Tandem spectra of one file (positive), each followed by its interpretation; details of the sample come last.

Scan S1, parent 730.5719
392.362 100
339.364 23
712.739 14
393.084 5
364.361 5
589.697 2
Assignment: Tentative composition C41H81NO7P+. Class: Glycerophospholipids. Observed at 60.5 min.
Fragment ions: 339.364 = C23H47O+ | 364.361 = C24H46NO+

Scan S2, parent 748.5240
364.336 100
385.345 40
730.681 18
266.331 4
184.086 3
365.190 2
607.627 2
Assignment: Tentatively the lipid PE 38:5 (C43H76NO8P, [M+H-H2O]+). Observed at 54.8 min.
Fragment ions: 385.345 = C27H45O+

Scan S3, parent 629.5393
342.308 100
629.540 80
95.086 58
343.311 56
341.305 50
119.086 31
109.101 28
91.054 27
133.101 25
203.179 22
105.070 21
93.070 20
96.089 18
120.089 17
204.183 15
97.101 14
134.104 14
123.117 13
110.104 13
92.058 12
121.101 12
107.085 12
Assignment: Low-mass fragments fit 97.101 C7H13+. Observed at 50.2 min.

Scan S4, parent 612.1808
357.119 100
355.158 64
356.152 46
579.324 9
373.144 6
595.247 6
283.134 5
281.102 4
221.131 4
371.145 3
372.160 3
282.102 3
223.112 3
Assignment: Tentative formulas, best first: C29H30N3O12+ (87% of fragment height). Observed at 58.0 min.

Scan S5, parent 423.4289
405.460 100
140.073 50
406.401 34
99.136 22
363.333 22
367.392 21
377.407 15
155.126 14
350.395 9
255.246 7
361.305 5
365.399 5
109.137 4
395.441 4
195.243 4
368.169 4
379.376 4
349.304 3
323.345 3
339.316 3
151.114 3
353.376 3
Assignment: Tentative composition C27H55N2O+. A better scan would help confirm this. Some main peaks are unassigned, so the spectrum may be mixed. Observed at 35.5 min.

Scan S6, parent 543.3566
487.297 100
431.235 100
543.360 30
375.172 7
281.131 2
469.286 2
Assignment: C33H52O4P+; most likely C33H51O4P as [M+H]+. No structure assigned. A better scan would help confirm this. Observed at 37.9 min.
Candidates for C33H51O4P [M+H]+, with the chance of each: CCC(C)OP1(=O)Oc2c(cc(C(C)(C)C)cc2C(C)(C)C)Cc2cc(C(C)(C)C)cc(C(C)(C)C)c2O1: 0.11 | something else: 0.89
Fragment ions: 375.172 = C21H28O4P+ (C12H24 lost) | 431.235 = C25H36O4P+ (C8H16 lost) | 487.297 = C29H44O4P+ (C4H8 lost) | 543.360 = precursor

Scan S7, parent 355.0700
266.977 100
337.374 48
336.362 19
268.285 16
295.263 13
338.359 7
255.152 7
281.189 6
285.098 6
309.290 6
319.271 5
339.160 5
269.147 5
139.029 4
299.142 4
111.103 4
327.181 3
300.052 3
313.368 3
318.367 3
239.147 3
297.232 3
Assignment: Likely siloxane background ion. A better scan would help confirm this. Observed at 44.8 min.

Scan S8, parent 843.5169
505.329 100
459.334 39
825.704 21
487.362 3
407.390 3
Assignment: Tentative composition C46H77NaO10P+. Observed at 43.6 min.

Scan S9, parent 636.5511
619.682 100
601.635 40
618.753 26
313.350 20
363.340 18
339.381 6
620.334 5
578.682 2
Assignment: Likely inorganic or metal-containing ion. A better scan would help confirm this. Observed at 60.0 min.

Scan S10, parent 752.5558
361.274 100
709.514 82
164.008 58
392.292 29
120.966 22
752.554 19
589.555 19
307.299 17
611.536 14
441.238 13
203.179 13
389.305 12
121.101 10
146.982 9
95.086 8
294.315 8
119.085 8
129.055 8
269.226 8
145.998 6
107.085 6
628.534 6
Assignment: Likely the lipid PE O-36:2 (C41H80NO7P, [M+Na]+). This ion alone may not settle the call. Observed at 60.5 min.
Fragment ions: 95.086 = C7H11+ | 107.085 = C8H11+ | 119.085 = C9H11+ | 121.101 = C9H13+ | 129.055 = C6H9O3+ | 145.998 = C2H6NNaO3P+ | 146.982 = C2H5NaO4P+ | 164.008 = C2H8NNaO4P+ | 294.315 = C20H40N+ | 441.238 = C21H39NaO6P+ | 611.536 = C39H72NaO3+ (C2H8NO4P lost) | 709.514 = C39H75NaO7P+ (C2H5N lost) | 752.554 = precursor

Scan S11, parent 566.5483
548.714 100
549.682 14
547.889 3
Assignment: Tentative composition C36H72NO3+. This ion alone may not settle the call. Observed at 58.7 min.

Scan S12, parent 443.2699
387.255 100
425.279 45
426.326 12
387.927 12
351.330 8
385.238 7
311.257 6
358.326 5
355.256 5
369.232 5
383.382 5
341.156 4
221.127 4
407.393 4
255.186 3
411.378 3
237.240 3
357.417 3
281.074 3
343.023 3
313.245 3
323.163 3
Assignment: Tentative composition C27H36N2NaO2+. This ion alone may not settle the call. Observed at 39.9 min.

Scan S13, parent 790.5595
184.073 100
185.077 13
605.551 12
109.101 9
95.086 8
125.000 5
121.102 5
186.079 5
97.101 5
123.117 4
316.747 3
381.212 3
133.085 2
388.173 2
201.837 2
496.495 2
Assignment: C42H81NO10P+; most likely C42H80NO10P as [M+H]+. No structure assigned. Class: Glycerophospholipids. Observed at 43.5 min.
Fragment ions: 95.086 = C7H11+ | 97.101 = C7H13+ | 109.101 = C8H13+ | 121.102 = C9H13+ | 125.000 = C2H6O4P+ | 184.073 = C5H15NO4P+ | 605.551 = C39H73O4+ (C3H8NO6P lost)

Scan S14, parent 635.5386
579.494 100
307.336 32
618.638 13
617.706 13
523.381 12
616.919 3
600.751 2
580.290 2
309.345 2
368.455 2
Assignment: Tentative formulas, best first: C43H71O3+ (39% of fragment height). Observed at 57.7 min.

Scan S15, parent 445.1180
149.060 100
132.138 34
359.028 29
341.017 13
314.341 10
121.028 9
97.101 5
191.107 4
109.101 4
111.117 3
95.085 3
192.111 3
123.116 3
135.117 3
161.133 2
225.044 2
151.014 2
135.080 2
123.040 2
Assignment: Likely siloxane background ion. Observed at 49.1 min.

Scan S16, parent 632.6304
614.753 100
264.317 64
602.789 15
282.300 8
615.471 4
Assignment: Composition C42H82NO2+; not identified further. A better scan would help confirm this. Some main peaks are unassigned, so the spectrum may be mixed. Observed at 61.7 min.

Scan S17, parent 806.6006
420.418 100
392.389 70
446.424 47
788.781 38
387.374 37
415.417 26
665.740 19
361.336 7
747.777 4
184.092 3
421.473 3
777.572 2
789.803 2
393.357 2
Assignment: Tentative composition C47H85NO7P+. A better scan would help confirm this. Observed at 61.4 min.
Fragment ions: 392.389 = C26H50NO+ | 415.417 = C26H55O3+ | 420.418 = C28H54NO+ | 446.424 = C26H56NO4+

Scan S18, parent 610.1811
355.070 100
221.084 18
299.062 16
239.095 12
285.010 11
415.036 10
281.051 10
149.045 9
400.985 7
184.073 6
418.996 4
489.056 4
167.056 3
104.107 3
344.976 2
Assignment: Likely siloxane background ion. Observed at 46.1 min.

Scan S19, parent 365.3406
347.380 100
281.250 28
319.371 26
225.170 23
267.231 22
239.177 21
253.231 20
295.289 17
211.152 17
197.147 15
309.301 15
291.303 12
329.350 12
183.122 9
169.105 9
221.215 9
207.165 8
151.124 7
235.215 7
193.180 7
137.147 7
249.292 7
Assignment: Composition C24H45O2+; not identified further. A better scan would help confirm this. Some main peaks are unassigned, so the spectrum may be mixed. Observed at 37.0 min.

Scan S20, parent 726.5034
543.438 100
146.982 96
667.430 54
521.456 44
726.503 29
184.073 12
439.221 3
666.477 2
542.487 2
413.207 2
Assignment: C38H74NNaO8P+; most likely C38H74NO8P as [M+Na]+. No structure assigned. Class: Glycerophospholipids. Observed at 48.3 min.
Fragment ions: 146.982 = C2H5NaO4P+ | 667.430 = C35H65NaO8P+ (C3H9N lost) | 726.503 = precursor

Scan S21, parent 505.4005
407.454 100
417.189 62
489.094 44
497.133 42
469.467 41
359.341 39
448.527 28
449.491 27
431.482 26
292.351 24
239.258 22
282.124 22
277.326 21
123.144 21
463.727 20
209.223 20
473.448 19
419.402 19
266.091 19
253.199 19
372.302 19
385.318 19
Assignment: Losses from the precursor: C3H2O3 to 419.402, C6H10O4 to 359.341. Observed at 47.8 min.

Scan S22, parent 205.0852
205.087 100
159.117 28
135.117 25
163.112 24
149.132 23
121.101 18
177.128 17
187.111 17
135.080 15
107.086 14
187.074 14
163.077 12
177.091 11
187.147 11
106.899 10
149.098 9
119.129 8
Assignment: Tentative composition C12H13O3+. The call may need more than this one scan. Observed at 60.0 min.

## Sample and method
Species: Homo sapiens
Mass spectrometer: LTQ Orbitrap Velos
Study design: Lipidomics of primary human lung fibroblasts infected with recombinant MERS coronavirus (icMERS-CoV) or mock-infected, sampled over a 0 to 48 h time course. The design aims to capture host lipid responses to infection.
Time: 48 h
Method: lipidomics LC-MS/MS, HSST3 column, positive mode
Treatment: mock infection (control)
Material: primary lung fibroblasts
Data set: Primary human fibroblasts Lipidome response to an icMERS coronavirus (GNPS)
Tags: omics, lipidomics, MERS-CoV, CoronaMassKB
